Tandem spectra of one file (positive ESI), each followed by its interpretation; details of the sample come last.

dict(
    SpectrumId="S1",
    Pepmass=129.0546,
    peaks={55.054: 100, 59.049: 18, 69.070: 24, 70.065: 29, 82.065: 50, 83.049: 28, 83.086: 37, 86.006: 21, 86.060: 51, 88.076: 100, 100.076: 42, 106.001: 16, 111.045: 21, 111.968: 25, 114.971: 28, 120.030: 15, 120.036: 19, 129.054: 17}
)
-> Mass differences fit C2H2O3 to 55.054. By mass alone: 111.045 C6H7O2+, 83.049 C5H7O+, 69.070 C5H9+, 59.049 C3H7O+, 55.054 C4H7+. The spectrum may be mixed. Elutes at 713 s. Collision energy 25.

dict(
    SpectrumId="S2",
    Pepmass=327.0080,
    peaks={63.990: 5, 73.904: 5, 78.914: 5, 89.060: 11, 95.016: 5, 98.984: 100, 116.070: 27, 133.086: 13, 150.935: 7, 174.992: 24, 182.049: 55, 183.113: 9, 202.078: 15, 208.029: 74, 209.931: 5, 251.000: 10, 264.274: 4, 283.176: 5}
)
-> Tentative composition C9H19Cl3O4P+. The spectrum may be mixed. Elutes at 714 s. Collision energy 25.

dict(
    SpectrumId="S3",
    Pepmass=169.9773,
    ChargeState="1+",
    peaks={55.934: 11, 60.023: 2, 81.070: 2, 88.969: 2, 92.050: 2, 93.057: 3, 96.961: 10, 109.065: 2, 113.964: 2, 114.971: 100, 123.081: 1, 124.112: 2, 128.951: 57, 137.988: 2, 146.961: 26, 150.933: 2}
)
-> Reads as inorganic or metal-containing ion. (p = 0.80). Elutes at 713 s. Collision energy 25.

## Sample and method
Species: Homo sapiens
Instrument: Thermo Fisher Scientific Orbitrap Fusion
Material: infant stool
Extract: methanol
Clinical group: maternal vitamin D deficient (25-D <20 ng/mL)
This injection: sample source: Infant Stool MS Ionization; chromatography: Reversed phase; Phenomenex Luna C18 (100 mm x 1 mm, 3-micron, 100 angstrom Pore)
Project: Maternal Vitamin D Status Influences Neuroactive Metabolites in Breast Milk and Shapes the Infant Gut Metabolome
